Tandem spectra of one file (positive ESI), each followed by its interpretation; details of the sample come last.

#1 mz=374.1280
84.082 26 C5H10N+
102.092 79 C5H12NO+
131.048 24
136.077 17 C8H10NO+
149.060 39 C9H9O2+
165.092 23 C10H13O2+
193.088 38
294.171 100 C16H24NO4+ (SO3 lost)
295.173 12
374.130 17 precursor
-> Tentatively O=C(CCCCc1ccc(O)c(OS(=O)(=O)O)c1)N1CCC(O)CC1 (C16H23NO7S, [M+H]+). Elutes at 181 s.
Candidates for C16H23NO7S [M+H]+, with the chance of each: O=C(CCCCc1ccc(O)c(OS(=O)(=O)O)c1)N1CCC(O)CC1 55%; other 45%

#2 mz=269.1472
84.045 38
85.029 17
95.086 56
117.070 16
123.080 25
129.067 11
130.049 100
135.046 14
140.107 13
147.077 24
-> Fragments with one fitting formula: 147.077 C5H11N2O3+, 140.107 C8H14NO+, 95.086 C7H11+, 85.029 C4H5O2+. Elutes at 184 s.

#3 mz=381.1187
125.096 12 C8H13O+
149.096 5 C10H13O+
163.075 10 C10H11O2+
171.103 14
189.113 16
197.082 7
205.086 100 C12H13O3+ (C6H8O6 lost)
206.090 19
207.065 10 C11H11O4+ (C7H10O5 lost)
207.097 7
-> Ion formula probably C18H21O9+. Elutes at 183 s.

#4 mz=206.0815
77.039 5 C6H5+ (C5H7NO3 lost)
103.054 100 C8H7+ (C3H5NO3 lost)
104.057 6
105.045 5
131.049 84 C9H7O+ (C2H5NO2 lost)
132.053 11
-> Ion formula probably C11H12NO3+. The call may need more than this one scan. Elutes at 195 s.

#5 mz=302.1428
85.029 33 C4H5O2+
91.055 30 C7H7+
105.070 53 C8H9+ (C6H15NO4S lost)
119.085 100 C9H11+ (C5H13NO4S lost)
129.071 22
133.101 26 C10H13+ (C4H11NO4S lost)
143.087 30
147.080 80 C10H11O+ (C4H13NO3S lost)
161.096 94 C11H13O+ (C3H11NO3S lost)
189.091 36 C12H13O2+ (C2H11NO2S lost)
-> Ion formula probably C14H24NO4S+. Elutes at 197 s.

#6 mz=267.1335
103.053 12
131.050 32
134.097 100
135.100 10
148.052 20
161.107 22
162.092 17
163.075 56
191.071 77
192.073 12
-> Fragments with one fitting formula: 161.107 C10H13N2+, 134.097 C9H12N+. Elutes at 194 s.

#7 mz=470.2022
84.081 11 C5H10N+
102.092 41 C5H12NO+
149.060 6 C9H9O2+
193.087 12 C11H13O3+
276.161 8 C16H22NO3+ (C6H10O7 lost)
293.137 5
294.170 100 C16H24NO4+ (C6H8O6 lost)
295.172 17
-> Ion formula probably C22H32NO10+. Elutes at 185 s.

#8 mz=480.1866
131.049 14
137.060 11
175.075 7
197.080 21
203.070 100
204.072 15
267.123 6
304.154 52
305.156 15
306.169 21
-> Mass differences fit C6H8O6 to 304.154. Fragments with one fitting formula: 137.060 C8H9O2+. Elutes at 193 s.

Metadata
Sample origin: Homo sapiens
Instrument: maXis
Sample: treatment: flash freeze; material: urine
Dataset: Urine Storage Study 5.16.22
Accession: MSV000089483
